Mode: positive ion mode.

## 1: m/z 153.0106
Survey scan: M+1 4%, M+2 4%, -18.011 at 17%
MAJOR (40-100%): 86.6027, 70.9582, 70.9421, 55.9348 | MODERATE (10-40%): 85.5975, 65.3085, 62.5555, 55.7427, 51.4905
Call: Reads as inorganic or metal-containing ion. A better scan would help confirm this. (p = 0.78). Elutes at 22.7 min. CE 53.

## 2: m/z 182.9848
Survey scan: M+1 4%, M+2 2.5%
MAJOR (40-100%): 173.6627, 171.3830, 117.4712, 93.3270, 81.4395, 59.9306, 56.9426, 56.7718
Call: Reads as inorganic or metal-containing ion. A better scan would help confirm this. (p = 0.78). Elutes at 22.7 min. CE 53.

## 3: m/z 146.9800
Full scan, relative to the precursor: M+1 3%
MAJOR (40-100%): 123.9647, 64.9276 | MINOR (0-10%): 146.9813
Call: Reads as inorganic or metal-containing ion. (p = 0.80). Elutes at 22.8 min. CE 53.

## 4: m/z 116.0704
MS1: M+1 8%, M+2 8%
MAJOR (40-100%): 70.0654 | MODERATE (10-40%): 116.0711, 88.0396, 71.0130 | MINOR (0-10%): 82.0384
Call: Neutral losses: C2H4 to 88.0396, C2H7N to 71.0130, CH2O2 to 70.0654. Tentatively Proline, O=C(O)C1CCCN1 (C5H9NO2, [M+H]+). Likely class: Carboxylic acids and derivatives. (p = 0.59). Elutes at 22.8 min. CE 53.
Possible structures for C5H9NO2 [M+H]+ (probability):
  0.59 Proline, O=C(O)C1CCCN1
  0.41 not listed

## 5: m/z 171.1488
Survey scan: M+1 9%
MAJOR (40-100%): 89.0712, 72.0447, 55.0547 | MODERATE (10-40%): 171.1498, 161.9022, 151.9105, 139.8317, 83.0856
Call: Main product ions: 72.0447 C3H6NO+, 55.0547 C4H7+. Tentatively 3-Cyclohexyl-1,1-dimethylurea, CN(C)C(=O)NC1CCCCC1 (C9H18N2O, [M+H]+). (p = 0.51). Elutes at 22.8 min. CE 53.
Possible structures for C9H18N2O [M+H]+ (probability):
  0.51 3-Cyclohexyl-1,1-dimethylurea, CN(C)C(=O)NC1CCCCC1
  0.49 not listed

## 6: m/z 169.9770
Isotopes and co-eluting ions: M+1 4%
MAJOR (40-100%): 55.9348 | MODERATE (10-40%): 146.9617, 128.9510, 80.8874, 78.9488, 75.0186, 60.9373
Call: Reads as inorganic or metal-containing ion. (p = 0.80). Elutes at 22.8 min. CE 53.

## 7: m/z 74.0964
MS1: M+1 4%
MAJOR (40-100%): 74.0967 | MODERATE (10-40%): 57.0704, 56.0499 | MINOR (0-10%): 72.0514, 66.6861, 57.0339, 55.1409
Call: Neutral losses: NH3 to 57.0704. The ion is C4H12N+. Elutes at 22.8 min. CE 53.

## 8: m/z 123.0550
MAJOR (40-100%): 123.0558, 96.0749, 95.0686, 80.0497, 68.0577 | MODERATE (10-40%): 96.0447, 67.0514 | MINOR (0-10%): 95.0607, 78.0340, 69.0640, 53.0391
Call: Neutral losses: HCN to 96.0447, HNCO to 80.0497. Main product ions: 96.0447 C5H6NO+, 80.0497 C5H6N+. The ion is C6H7N2O+. The spectrum may be mixed. Elutes at 22.8 min. CE 53.

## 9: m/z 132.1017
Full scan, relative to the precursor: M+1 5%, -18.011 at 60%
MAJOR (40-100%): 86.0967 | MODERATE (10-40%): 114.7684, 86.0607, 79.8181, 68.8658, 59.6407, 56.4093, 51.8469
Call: Neutral losses: CH2O2 to 86.0967, C2H6O to 86.0607. Ion C6H14NO2+, likely [M+H]+ of C6H13NO2; structure open. Likely class: Carboxylic acids and derivatives. (p = 0.99). Elutes at 22.9 min. CE 53.
Possible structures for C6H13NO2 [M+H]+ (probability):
  0.25 Leucine, CC(C)CC(N)C(=O)O
  0.06 Isoleucine, CCC(C)C(N)C(=O)O
  0.69 not listed

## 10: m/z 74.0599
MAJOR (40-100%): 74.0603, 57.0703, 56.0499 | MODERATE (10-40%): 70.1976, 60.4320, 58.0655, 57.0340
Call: Neutral losses: NH3 to 57.0340, H2O to 56.0499. Main product ions: 57.0340 C3H5O+, 56.0499 C3H6N+. Ion C3H8NO+, likely [M+H]+ of C3H7NO; structure open. The spectrum may be mixed. Elutes at 22.9 min. CE 53.

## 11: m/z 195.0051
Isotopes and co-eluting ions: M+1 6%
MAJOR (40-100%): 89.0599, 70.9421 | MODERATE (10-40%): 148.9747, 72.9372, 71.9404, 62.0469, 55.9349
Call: Reads as inorganic or metal-containing ion. (p = 0.80). Elutes at 22.9 min. CE 53.

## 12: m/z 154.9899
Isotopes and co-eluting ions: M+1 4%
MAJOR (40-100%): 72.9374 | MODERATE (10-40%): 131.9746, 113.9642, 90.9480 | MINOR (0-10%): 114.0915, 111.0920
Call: Reads as inorganic or metal-containing ion. (p = 0.80). Elutes at 22.9 min. CE 53.

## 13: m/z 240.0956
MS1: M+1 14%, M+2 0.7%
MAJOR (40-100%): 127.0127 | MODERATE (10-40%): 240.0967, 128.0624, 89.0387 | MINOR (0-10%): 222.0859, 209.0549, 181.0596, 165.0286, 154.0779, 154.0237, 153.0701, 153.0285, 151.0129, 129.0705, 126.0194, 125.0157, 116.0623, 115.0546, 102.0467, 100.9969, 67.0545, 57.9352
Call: The ion is C13H17ClNO+. What was isolated is the M+2 isotope of that ion. Elutes at 22.9 min. CE 53.

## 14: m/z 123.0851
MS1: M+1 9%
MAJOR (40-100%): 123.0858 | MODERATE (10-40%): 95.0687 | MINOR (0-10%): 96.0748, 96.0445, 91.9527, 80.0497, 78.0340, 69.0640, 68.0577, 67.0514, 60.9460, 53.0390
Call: Neutral losses: HCN to 96.0748. No formula scored well. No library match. Elutes at 22.9 min. CE 53.

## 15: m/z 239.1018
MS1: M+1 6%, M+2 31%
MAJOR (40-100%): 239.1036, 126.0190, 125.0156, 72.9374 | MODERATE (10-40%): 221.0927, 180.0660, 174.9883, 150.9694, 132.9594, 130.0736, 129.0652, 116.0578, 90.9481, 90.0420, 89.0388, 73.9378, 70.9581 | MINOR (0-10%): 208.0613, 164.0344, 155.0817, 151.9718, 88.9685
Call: Neutral losses: H2O to 221.0927. The ion is C13H17ClNO+. What was isolated is the M+1 isotope of that ion. Elutes at 22.9 min. CE 53.

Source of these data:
Source: Rattus norvegicus
Instrument: Thermo Q Exactive Orbitrap
Study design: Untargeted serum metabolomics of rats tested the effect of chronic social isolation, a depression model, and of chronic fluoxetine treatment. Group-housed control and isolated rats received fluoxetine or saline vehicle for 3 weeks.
Time: 3 weeks treatment
Treatment: fluoxetine
Material: serum
Dose: 15 mg/kg/day
Health: control (group housed)
Project: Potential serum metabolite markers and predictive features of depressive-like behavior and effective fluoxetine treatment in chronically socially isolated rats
